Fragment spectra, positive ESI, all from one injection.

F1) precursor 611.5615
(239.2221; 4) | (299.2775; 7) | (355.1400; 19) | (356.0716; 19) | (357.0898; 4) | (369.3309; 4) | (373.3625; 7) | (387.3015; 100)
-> Tentative composition C38H75O5+. A better scan would help confirm this. Some main peaks are unassigned, so the spectrum may be mixed. Elutes at 58.6 min.

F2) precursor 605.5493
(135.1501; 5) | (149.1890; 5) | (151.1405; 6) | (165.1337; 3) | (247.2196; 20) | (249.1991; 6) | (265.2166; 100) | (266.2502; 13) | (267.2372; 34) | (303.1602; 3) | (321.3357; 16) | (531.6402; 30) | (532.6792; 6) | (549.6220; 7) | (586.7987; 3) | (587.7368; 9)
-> Ion formula C39H73O4+; adduct and structure open. A better scan would help confirm this. Elutes at 57.5 min.

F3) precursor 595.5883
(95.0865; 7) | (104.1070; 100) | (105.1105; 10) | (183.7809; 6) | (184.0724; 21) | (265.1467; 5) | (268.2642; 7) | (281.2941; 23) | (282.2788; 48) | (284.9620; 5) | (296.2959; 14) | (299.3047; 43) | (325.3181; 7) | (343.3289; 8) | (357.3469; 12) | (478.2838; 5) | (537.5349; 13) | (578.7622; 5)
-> Tentative formulas, best first: C36H75N4O2+, score 0.21. By mass alone: 104.1070 C5H14NO+. Elutes at 55.9 min.

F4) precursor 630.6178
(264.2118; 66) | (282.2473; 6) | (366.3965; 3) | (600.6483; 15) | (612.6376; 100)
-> Ion formula C42H80NO2+; adduct and structure open. A better scan would help confirm this. Some main peaks are unassigned, so the spectrum may be mixed. Elutes at 59.8 min.

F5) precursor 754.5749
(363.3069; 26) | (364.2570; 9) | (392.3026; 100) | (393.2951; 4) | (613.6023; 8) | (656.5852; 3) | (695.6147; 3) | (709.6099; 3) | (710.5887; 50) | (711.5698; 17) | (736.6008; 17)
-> Tentative composition C43H81NO7P+. A better scan would help confirm this. Elutes at 59.2 min.

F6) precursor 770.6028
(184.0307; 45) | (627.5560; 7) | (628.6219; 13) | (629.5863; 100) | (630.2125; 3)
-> Tentative composition C44H85NO7P+. Elutes at 55.4 min.
Annotated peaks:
  628.6219 = C39H82NO4+
  629.5863 = C42H77O3+

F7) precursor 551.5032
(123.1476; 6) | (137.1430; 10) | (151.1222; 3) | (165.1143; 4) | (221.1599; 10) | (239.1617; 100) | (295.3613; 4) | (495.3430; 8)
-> Ion formula C35H67O4+; adduct and structure open. A better scan would help confirm this. Elutes at 59.3 min.

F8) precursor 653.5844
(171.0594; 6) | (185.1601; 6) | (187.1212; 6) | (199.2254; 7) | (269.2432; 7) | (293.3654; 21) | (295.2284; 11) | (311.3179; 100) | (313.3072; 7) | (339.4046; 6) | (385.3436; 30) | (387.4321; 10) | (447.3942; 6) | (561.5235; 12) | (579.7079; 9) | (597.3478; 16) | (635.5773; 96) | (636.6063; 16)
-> Tentative composition C39H77N2O5+. This ion alone may not settle the call. Elutes at 59.7 min.

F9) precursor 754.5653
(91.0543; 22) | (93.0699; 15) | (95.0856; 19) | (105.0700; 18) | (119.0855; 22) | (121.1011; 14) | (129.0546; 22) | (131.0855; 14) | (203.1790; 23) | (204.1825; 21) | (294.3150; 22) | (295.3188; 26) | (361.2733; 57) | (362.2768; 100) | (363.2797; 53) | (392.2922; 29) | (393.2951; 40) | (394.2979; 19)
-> By mass alone: 131.0855 C10H11+, 129.0546 C6H9O3+, 121.1011 C9H13+, 119.0855 C9H11+, 105.0700 C8H9+, 95.0856 C7H11+, 93.0699 C7H9+, 91.0543 C7H7+. Elutes at 57.0 min.

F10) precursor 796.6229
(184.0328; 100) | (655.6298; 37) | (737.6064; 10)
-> Tentative composition C46H87NO7P+. Elutes at 58.1 min.

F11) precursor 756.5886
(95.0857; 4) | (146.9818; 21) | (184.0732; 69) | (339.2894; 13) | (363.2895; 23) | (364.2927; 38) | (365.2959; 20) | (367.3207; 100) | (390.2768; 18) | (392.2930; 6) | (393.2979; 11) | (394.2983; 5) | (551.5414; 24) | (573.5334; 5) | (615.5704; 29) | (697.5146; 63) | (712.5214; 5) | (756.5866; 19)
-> Tentative composition C43H83NO7P+. Elutes at 59.1 min.
Annotated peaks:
  95.0857 = C7H11+
  184.0732 = C5H15NO4P+
  339.2894 = C21H39O3+
  363.2895 = C23H39O3+
  367.3207 = C23H43O3+
  390.2768 = C20H41NO4P+
  551.5414 = C36H71O3+
  615.5704 = C41H75O3+
  697.5146 = C40H74O7P+ (loss of C3H9N)
  756.5866 = C43H83NO7P+ precursor

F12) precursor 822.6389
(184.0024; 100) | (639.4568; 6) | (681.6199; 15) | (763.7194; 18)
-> Tentative composition C48H89NO7P+. Elutes at 58.8 min.
Annotated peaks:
  681.6199 = C46H81O3+

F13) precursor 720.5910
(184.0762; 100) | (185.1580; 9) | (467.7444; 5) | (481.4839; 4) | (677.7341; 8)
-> Ion C40H83NO7P+, likely [M+H]+ of C40H82NO7P; structure open. Elutes at 59.4 min.
Annotated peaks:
  184.0762 = C12H10NO+

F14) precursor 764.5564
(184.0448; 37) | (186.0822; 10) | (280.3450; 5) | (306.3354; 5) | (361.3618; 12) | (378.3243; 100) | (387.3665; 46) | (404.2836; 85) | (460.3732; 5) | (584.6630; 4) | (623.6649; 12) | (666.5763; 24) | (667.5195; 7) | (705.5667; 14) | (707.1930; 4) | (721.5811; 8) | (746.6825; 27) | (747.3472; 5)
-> Tentative composition C44H79NO7P+. Likely class: Glycerophospholipids. A better scan would help confirm this. Elutes at 55.6 min.
Annotated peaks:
  667.5195 = C43H72O3P+ (loss of CH7NO4)

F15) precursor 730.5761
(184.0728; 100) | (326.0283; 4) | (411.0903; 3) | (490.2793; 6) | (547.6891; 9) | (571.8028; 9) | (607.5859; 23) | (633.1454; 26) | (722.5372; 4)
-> Tentative composition C41H81NO7P+. Elutes at 55.4 min.
Annotated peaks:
  184.0728 = C5H15NO4P+

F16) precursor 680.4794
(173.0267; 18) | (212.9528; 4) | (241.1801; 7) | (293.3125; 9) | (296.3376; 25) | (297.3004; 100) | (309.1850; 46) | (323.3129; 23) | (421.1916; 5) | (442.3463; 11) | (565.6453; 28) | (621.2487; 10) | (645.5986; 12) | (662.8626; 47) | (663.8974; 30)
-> Tentative composition C42H67NO4P+. This ion alone may not settle the call. Elutes at 57.2 min.

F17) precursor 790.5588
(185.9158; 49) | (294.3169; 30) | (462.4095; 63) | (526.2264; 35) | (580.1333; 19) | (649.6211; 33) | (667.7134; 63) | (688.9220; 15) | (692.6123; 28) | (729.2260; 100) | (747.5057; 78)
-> Ion formula C42H81NO10P+; adduct and structure open. A better scan would help confirm this. Elutes at 57.3 min.

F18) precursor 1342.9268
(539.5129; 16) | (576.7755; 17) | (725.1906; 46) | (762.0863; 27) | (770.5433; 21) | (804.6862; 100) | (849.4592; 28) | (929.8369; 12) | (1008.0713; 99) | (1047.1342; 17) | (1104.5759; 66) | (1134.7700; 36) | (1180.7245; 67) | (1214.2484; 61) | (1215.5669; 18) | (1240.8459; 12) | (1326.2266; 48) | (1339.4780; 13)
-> Tentative composition C84H130NO8P2+. This ion alone may not settle the call. Some main peaks are unassigned, so the spectrum may be mixed. Elutes at 57.3 min.

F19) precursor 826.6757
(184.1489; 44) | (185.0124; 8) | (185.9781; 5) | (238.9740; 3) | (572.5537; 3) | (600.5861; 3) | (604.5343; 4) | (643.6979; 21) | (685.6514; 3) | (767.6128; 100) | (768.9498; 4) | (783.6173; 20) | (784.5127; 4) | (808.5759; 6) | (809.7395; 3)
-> Tentative composition C48H92NO9+. This ion alone may not settle the call. Some main peaks are unassigned, so the spectrum may be mixed. Elutes at 59.6 min.

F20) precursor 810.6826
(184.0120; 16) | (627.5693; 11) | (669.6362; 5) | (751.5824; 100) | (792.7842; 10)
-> Tentative composition C48H92NO8+. Some main peaks are unassigned, so the spectrum may be mixed. Elutes at 59.8 min.

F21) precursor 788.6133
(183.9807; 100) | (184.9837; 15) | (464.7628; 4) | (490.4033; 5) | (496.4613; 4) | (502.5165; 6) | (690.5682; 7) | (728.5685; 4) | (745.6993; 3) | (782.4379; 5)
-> Tentative composition C44H87NO8P+. A better scan would help confirm this. Elutes at 57.3 min.

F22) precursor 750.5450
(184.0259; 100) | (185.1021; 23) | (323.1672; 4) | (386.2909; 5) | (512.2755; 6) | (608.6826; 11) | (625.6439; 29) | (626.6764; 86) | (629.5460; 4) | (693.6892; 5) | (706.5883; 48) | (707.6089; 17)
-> Ion formula C43H77NO7P+; adduct and structure open. A better scan would help confirm this. Some main peaks are unassigned, so the spectrum may be mixed. Elutes at 56.0 min.

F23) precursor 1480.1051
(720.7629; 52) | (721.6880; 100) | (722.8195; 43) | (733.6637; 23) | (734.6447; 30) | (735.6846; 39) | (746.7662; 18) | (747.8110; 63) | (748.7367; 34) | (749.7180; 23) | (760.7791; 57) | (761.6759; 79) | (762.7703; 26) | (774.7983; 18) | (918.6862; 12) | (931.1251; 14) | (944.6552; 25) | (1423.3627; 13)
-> Tentative composition C84H157N2O14P2+. This ion alone may not settle the call. Some main peaks are unassigned, so the spectrum may be mixed. Elutes at 56.8 min.

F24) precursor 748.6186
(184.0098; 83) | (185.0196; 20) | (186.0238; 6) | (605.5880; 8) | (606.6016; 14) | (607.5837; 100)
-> Tentative composition C42H87NO7P+. A better scan would help confirm this. Elutes at 57.9 min.

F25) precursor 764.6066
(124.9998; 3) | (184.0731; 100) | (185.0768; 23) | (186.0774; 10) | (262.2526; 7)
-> Tentative composition C42H85NO8P+. The selected precursor is its M+2 isotope peak. Elutes at 57.7 min.

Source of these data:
Organism or sample type: Homo sapiens
Mass spectrometer: LTQ Orbitrap Velos
Extract: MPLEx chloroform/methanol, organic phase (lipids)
Strain: Calu-3
Time: 0 h
Treatment: pandemic H1N1 influenza virus (Cal04)
Material: cultured lung cells, lipid extract
Method: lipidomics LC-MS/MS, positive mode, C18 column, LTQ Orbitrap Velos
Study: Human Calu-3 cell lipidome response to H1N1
Keywords: omics, lipidomics, H7N9
